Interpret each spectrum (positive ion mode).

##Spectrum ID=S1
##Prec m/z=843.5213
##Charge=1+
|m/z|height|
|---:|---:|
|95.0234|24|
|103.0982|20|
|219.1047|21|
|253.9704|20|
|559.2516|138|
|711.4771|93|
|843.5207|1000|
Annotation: [M+H]+ of C43H74N2O14; best candidate, uncertain: Spiramycin, COC1C(O)CC(=O)OC(C)CC=CC=CC(OC2CCC(N(C)C)C(C)O2)C(C)CC(CC=O)C1OC1OC(C)C(OC2CC(C)(O)C(O)C(C)O2)C(N(C)C)C1O. Observed at 20.3 min.
Ranked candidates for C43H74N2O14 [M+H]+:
- 0.63 Spiramycin, COC1C(O)CC(=O)OC(C)CC=CC=CC(OC2CCC(N(C)C)C(C)O2)C(C)CC(CC=O)C1OC1OC(C)C(OC2CC(C)(O)C(O)C(C)O2)C(N(C)C)C1O
- 0.37 something else
Peak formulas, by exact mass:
- 95.0234 = C4H3N2O+
- 219.1047 = C16H13N+•
- 559.2516 = C25H39N2O12+
- 843.5207 = C43H75N2O14+ precursor

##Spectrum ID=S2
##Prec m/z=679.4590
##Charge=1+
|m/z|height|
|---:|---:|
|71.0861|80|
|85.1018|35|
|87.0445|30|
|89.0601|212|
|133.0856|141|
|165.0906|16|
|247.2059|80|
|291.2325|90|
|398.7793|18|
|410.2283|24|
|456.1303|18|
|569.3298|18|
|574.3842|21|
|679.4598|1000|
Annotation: Likely PPG (11), CC(O)COC(C)COC(C)COC(C)COC(C)COC(C)COC(C)COC(C)COC(C)COC(C)COC(C)CO (C33H68O12, [M+Na]+). This ion alone may not settle the call. Observed at 20.3 min.
Peak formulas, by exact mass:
- 71.0861 = C5H11+
- 85.1018 = C6H13+
- 87.0445 = C4H7O2+
- 89.0601 = C4H9O2+
- 133.0856 = C6H13O3+
- 165.0906 = C10H13O2+
- 247.2059 = C17H27O+
- 291.2325 = C19H31O2+
- 679.4598 = C33H68NaO12+ precursor

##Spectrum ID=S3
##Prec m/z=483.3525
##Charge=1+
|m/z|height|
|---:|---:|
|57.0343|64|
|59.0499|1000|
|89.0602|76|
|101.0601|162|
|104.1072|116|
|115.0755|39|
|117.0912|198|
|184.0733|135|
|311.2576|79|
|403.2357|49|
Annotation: Ion C24H51O9+, likely [M+H]+ of C24H50O9; structure open. Class: Organooxygen compounds. Observed at 20.4 min.
Ranked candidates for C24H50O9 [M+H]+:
- 0.30 PPG (8), CC(O)COC(C)COC(C)COC(C)COC(C)COC(C)COC(C)COC(C)CO
- 0.09 CC(O)COC(C)COC(C)COC(C)COCC(C)OCC(C)OCC(C)OCC(C)O
- 0.61 something else
Peak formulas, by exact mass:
- 57.0343 = C3H5O+
- 59.0499 = C3H7O+
- 89.0602 = C4H9O2+
- 101.0601 = C5H9O2+
- 117.0912 = C6H13O2+
- 184.0733 = C9H12O4+•

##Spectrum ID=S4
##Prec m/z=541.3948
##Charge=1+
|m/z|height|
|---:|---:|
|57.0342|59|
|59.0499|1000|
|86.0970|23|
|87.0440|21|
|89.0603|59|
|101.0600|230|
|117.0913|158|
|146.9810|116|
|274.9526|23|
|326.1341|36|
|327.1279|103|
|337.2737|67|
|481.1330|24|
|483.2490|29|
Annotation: [M+H]+ of C27H56O10; best candidate, uncertain: PPG (9), CC(O)COC(C)COC(C)COC(C)COC(C)COC(C)COC(C)COC(C)COC(C)CO. Class: Organooxygen compounds. Observed at 20.4 min.
Ranked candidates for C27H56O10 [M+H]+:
- 0.69 PPG (9), CC(O)COC(C)COC(C)COC(C)COC(C)COC(C)COC(C)COC(C)COC(C)CO
- 0.31 something else
Peak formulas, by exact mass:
- 57.0342 = C3H5O+
- 59.0499 = C3H7O+
- 89.0603 = C4H9O2+
- 101.0600 = C5H9O2+
- 117.0913 = C6H13O2+

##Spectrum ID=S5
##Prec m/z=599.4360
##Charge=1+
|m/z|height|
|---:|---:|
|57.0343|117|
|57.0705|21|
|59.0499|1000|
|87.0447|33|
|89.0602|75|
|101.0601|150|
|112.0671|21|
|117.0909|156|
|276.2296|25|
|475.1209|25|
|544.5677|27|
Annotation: [M+H]+ of C30H62O11; a weak lead is CC(O)COC(C)COC(C)COC(C)COC(C)COCC(C)OCC(C)OCC(C)OCC(C)OCC(C)O or something close to it. Class: Organooxygen compounds. Observed at 20.4 min.
Ranked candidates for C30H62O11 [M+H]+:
- 0.30 PPG (10), CC(O)COC(C)COC(C)COC(C)COC(C)COC(C)COC(C)COC(C)COC(C)COC(C)CO
- 0.13 CC(O)COC(C)COC(C)COC(C)COC(C)COCC(C)OCC(C)OCC(C)OCC(C)OCC(C)O
- 0.57 something else
Peak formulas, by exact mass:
- 57.0343 = C3H5O+
- 59.0499 = C3H7O+
- 89.0602 = C4H9O2+
- 101.0601 = C5H9O2+
- 117.0909 = C6H13O2+

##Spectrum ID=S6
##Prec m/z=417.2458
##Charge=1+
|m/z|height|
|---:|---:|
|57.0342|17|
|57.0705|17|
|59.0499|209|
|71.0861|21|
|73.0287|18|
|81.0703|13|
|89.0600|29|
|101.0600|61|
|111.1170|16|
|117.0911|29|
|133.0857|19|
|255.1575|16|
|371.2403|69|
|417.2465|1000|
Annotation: Low-mass fragments fit 117.0911 C6H13O2+, 111.1170 C8H15+, 101.0600 C5H9O2+, 89.0600 C4H9O2+, 81.0703 C6H9+, 73.0287 C3H5O2+, 71.0861 C5H11+, 57.0705 C4H9+. Observed at 20.4 min.

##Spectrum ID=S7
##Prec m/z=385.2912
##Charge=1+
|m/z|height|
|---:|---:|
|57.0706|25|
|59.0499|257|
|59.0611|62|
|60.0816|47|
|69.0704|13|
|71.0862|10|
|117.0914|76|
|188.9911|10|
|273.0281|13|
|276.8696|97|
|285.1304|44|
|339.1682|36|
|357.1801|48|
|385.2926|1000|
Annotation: Low-mass fragments fit 117.0914 C6H13O2+, 69.0704 C5H9+, 59.0611 C2H7N2+, 57.0706 C4H9+. Observed at 20.4 min.

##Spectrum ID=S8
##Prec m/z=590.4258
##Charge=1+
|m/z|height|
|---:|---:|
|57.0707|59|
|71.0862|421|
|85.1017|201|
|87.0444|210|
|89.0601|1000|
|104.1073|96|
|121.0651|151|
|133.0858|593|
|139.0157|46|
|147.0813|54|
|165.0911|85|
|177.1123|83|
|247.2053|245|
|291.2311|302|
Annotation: [M+NH4]+ of C31H56O9; a weak lead is CCCCCCCCCc1ccc(OCCOCCOCCOCCOCCOCCOCCOCCO)cc1 or something close to it. Class: Phenol ethers. Observed at 20.4 min.
Ranked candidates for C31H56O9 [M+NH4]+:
- 0.42 CCCCCCCCCc1ccc(OCCOCCOCCOCCOCCOCCOCCOCCO)cc1
- 0.07 CCCCCCC(C)(C)c1ccc(OCCOCCOCCOCCOCCOCCOCCOCCO)cc1
- 0.03 CCC(C)CCC(CC)c1ccc(OCCOCCOCCOCCOCCOCCOCCOCCO)cc1
- 0.48 something else
Peak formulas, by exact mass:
- 57.0707 = C4H9+
- 71.0862 = C5H11+
- 85.1017 = C6H13+
- 87.0444 = C4H7O2+
- 121.0651 = C8H9O+
- 147.0813 = C10H11O+
- 165.0911 = C10H13O2+

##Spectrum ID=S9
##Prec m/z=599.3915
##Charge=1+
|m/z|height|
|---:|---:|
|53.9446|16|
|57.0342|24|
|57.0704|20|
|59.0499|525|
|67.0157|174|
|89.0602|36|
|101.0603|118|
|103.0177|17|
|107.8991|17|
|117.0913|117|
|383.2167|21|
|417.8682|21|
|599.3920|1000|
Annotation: Low-mass fragments fit 117.0913 C6H13O2+, 101.0603 C5H9O2+, 89.0602 C4H9O2+. Observed at 20.5 min.

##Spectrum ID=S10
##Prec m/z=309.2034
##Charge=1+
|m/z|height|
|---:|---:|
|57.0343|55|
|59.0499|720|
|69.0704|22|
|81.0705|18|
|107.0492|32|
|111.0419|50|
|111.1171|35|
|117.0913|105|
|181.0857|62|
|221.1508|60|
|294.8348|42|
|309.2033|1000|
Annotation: [M+Na]+ of C16H30O4; best candidate, uncertain: 2,2,4-Trimethyl-1,3-pentadienol diisobutyrate, CC(C)C(=O)OCC(C)(C)C(OC(=O)C(C)C)C(C)C. Observed at 20.5 min.
Ranked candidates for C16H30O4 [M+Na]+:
- 0.52 2,2,4-Trimethyl-1,3-pentadienol diisobutyrate, CC(C)C(=O)OCC(C)(C)C(OC(=O)C(C)C)C(C)C
- 0.48 something else
Peak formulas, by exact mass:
- 57.0343 = C3H5O+
- 59.0499 = C3H7O+
- 107.0492 = C7H7O+
- 111.0419 = C4H8NaO2+ (C12H22O2 lost)
- 111.1171 = C8H15+ (C8H15NaO4 lost)
- 117.0913 = C6H13O2+ (C10H17NaO2 lost)
- 309.2033 = C16H30NaO4+ precursor

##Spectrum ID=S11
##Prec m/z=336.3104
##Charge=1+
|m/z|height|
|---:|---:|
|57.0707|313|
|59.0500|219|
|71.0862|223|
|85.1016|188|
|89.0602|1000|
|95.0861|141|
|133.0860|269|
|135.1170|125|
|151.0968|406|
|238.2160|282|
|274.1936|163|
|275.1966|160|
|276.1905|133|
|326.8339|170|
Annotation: [M+NH4]+ of C18H38O4; a weak lead is Triethylene Glycol Monododecyl Ether, CCCCCCCCCCCCOCCOCCOCCO or something close to it. Observed at 20.6 min.
Ranked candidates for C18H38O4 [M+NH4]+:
- 0.53 Triethylene Glycol Monododecyl Ether, CCCCCCCCCCCCOCCOCCOCCO
- 0.47 something else
Peak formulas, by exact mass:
- 57.0707 = C4H9+
- 59.0500 = C3H7O+
- 71.0862 = C5H11+
- 85.1016 = C6H13+
- 95.0861 = C7H11+
- 135.1170 = C10H15+
- 151.0968 = C6H15O4+ (C12H27N lost)

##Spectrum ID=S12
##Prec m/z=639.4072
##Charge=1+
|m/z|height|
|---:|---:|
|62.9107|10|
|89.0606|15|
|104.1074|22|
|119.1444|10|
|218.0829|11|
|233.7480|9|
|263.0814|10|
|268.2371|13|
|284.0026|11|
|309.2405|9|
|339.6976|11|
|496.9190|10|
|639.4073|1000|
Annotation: Ion formula C33H60NaO10+; adduct and structure open. This ion alone may not settle the call. Observed at 20.6 min.

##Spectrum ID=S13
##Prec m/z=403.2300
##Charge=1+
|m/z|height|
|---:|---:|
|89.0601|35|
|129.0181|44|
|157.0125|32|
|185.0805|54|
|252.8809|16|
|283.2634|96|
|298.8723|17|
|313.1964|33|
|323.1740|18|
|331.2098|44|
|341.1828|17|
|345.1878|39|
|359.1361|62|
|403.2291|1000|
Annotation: Low-mass fragments fit 89.0601 C4H9O2+. Observed at 20.6 min.

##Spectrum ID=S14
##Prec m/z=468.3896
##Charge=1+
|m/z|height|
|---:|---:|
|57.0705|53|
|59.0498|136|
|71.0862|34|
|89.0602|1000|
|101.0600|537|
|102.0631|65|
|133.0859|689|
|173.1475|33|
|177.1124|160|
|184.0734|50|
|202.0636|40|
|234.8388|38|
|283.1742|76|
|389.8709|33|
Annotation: Ion C24H54NO7+, likely [M+NH4]+ of C24H50O7; structure open. Class: Organooxygen compounds. Observed at 20.7 min.
Ranked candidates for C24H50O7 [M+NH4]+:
- 0.52 Hexaethylene glycol monododecyl ether, CCCCCCCCCCCCOCCOCCOCCOCCOCCOCCO
- 0.48 something else
Peak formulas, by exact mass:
- 57.0705 = C4H9+
- 59.0498 = C3H7O+
- 101.0600 = C5H9O2+

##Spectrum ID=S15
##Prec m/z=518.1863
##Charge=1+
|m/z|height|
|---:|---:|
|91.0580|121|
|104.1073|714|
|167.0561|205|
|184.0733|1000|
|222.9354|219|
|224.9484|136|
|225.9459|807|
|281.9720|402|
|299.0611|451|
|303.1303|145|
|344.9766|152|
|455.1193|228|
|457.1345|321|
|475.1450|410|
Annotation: Low-mass fragments fit 104.1073 C5H14NO+. Observed at 20.7 min.

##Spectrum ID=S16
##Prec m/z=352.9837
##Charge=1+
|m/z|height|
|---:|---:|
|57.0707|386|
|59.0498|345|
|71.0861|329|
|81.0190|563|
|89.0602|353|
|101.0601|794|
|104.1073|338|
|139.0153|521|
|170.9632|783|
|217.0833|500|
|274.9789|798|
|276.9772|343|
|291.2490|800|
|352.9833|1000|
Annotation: Low-mass fragments fit 104.1073 C5H14NO+, 101.0601 C5H9O2+, 89.0602 C4H9O2+, 71.0861 C5H11+, 59.0498 C3H7O+. Observed at 20.7 min.

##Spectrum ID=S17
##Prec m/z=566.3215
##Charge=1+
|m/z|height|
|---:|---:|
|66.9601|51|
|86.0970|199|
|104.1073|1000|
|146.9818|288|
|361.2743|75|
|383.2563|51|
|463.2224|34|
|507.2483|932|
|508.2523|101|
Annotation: Probably LPC 20:4, C28H50NO7P, as [M+Na]+. Observed at 20.7 min.
Peak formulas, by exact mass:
- 86.0970 = C5H12N+
- 104.1073 = C5H14NO+
- 146.9818 = C2H5NaO4P+
- 361.2743 = C23H37O3+
- 507.2483 = C25H41NaO7P+ (C3H9N lost)

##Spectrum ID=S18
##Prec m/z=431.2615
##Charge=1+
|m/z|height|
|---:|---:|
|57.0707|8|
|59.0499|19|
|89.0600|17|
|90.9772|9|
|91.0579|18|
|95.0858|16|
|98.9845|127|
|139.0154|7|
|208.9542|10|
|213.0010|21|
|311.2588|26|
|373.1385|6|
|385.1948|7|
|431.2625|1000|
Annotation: Ion C20H40NaO8+, likely [M+Na]+ of C20H40O8; structure open. Class: Carboxylic acids and derivatives. This ion alone may not settle the call. Observed at 20.7 min.
Peak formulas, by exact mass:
- 57.0707 = C4H9+
- 59.0499 = C3H7O+
- 89.0600 = C4H9O2+
- 95.0858 = C7H11+
- 311.2588 = C19H35O3+ (CH5NaO5 lost)
- 431.2625 = C20H40NaO8+ precursor

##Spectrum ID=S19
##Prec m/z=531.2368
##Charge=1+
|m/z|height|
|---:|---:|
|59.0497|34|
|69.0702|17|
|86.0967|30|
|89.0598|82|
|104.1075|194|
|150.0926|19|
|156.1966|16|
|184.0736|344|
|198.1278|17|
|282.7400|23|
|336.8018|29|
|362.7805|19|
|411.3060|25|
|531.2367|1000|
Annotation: Ranked ion formulas (unconfirmed): C24H39N2O9S+, score 0.11. Low-mass fragments fit 104.1075 C5H14NO+, 89.0598 C4H9O2+, 86.0967 C5H12N+, 59.0497 C3H7O+. Observed at 20.7 min.

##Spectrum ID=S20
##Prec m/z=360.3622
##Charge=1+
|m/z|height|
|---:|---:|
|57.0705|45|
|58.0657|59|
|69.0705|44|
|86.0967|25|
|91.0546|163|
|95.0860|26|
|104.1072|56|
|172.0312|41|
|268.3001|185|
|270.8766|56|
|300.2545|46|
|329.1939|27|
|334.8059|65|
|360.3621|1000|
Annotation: Likely Cetalkonium, CCCCCCCCCCCCCCCC[N+](C)(C)Cc1ccccc1 or a close isomer (C25H46N, [M]+). Class: Benzene and substituted derivatives. Observed at 20.8 min.
Ranked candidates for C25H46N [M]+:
- 0.78 Cetalkonium, CCCCCCCCCCCCCCCC[N+](C)(C)Cc1ccccc1
- 0.22 something else
Peak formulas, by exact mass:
- 57.0705 = C4H9+
- 58.0657 = C3H8N+
- 69.0705 = C5H9+
- 86.0967 = C5H12N+
- 91.0546 = C7H7+
- 95.0860 = C7H11+
- 268.3001 = C18H38N+ (C7H8 lost)
- 360.3621 = C25H46N+ precursor

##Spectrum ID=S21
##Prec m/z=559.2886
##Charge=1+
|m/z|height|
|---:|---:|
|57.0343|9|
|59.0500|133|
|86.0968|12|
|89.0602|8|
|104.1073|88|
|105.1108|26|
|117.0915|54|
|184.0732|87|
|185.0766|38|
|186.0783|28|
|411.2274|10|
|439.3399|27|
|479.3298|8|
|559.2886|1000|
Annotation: Low-mass fragments fit 117.0915 C6H13O2+, 104.1073 C5H14NO+, 89.0602 C4H9O2+, 86.0968 C5H12N+. Observed at 21.0 min.

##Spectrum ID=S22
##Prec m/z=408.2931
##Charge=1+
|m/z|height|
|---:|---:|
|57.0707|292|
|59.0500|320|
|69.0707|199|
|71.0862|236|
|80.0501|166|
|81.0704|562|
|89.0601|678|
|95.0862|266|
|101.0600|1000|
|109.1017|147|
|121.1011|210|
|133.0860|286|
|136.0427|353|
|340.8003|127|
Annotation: Low-mass fragments fit 133.0860 C6H13O3+, 121.1011 C9H13+, 109.1017 C8H13+, 101.0600 C5H9O2+, 95.0862 C7H11+, 89.0601 C4H9O2+, 81.0704 C6H9+, 80.0501 C5H6N+, 71.0862 C5H11+. Observed at 21.1 min.

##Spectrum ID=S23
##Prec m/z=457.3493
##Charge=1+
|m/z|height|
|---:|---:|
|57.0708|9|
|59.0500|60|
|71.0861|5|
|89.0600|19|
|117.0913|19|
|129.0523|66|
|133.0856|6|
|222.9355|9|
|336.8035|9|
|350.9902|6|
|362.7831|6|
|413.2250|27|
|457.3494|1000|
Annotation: Low-mass fragments fit 117.0913 C6H13O2+, 89.0600 C4H9O2+, 71.0861 C5H11+. Observed at 21.1 min.

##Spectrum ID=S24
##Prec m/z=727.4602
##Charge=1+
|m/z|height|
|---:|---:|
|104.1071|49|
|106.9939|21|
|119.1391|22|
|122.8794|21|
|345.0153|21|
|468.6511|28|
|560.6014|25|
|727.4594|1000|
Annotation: Ion formula probably C37H68NaO12+. This ion alone may not settle the call. Observed at 21.3 min.

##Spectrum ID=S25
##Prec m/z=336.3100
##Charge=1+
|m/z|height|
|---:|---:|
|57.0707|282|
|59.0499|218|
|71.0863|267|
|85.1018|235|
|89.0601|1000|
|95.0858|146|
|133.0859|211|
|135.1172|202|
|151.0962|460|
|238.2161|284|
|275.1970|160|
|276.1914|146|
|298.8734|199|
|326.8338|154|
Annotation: [M+NH4]+ of C18H38O4; a weak lead is Triethylene Glycol Monododecyl Ether, CCCCCCCCCCCCOCCOCCOCCO or something close to it. Observed at 21.3 min.
Ranked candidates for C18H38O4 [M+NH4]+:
- 0.53 Triethylene Glycol Monododecyl Ether, CCCCCCCCCCCCOCCOCCOCCO
- 0.47 something else
Peak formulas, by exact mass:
- 57.0707 = C4H9+
- 59.0499 = C3H7O+
- 71.0863 = C5H11+
- 85.1018 = C6H13+
- 95.0858 = C7H11+
- 135.1172 = C10H15+
- 151.0962 = C6H15O4+ (C12H27N lost)

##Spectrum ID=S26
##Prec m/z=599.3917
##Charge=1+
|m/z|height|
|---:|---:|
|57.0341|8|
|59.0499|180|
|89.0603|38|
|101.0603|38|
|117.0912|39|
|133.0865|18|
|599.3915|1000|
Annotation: Ion formula probably C34H56NaO7+. This ion alone may not settle the call. Observed at 21.4 min.
Peak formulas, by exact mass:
- 57.0341 = C3H5O+
- 59.0499 = C3H7O+
- 101.0603 = C5H9O2+
- 117.0912 = C6H13O2+
- 599.3915 = C34H56NaO7+ precursor

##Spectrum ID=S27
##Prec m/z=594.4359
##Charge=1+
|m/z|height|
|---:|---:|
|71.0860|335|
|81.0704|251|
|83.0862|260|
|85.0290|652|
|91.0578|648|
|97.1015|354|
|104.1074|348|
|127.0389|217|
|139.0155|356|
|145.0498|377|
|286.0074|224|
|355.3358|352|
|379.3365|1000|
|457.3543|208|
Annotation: Ion formula probably C34H60NO7+. Observed at 21.4 min.

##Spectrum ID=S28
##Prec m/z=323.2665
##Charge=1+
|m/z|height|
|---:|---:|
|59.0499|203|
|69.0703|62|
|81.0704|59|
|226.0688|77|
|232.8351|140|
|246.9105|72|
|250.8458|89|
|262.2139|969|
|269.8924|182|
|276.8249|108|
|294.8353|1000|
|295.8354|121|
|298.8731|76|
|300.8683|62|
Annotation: Low-mass fragments fit 81.0704 C6H9+, 69.0703 C5H9+. Observed at 21.4 min.

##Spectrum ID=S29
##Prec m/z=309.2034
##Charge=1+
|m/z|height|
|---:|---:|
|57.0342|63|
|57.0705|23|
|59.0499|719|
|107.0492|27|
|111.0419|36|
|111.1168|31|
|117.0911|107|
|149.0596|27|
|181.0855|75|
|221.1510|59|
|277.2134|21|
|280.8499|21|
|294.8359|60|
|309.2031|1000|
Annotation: [M+Na]+ of C16H30O4; best candidate, uncertain: 2,2,4-Trimethyl-1,3-pentadienol diisobutyrate, CC(C)C(=O)OCC(C)(C)C(OC(=O)C(C)C)C(C)C. Observed at 21.4 min.
Ranked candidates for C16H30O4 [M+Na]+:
- 0.52 2,2,4-Trimethyl-1,3-pentadienol diisobutyrate, CC(C)C(=O)OCC(C)(C)C(OC(=O)C(C)C)C(C)C
- 0.48 something else
Peak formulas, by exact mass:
- 57.0342 = C3H5O+
- 59.0499 = C3H7O+
- 111.0419 = C4H8NaO2+ (C12H22O2 lost)
- 111.1168 = C8H15+ (C8H15NaO4 lost)
- 117.0911 = C6H13O2+ (C10H17NaO2 lost)
- 221.1510 = C12H22NaO2+ (C4H8O2 lost)
- 309.2031 = C16H30NaO4+ precursor

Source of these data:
Species: Bathymodiolus childressi
Acquired on: Q Exactive
Preparation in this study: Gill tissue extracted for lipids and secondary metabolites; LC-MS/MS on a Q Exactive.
Material: gill tissue
Data set: Bathymodiolus comp
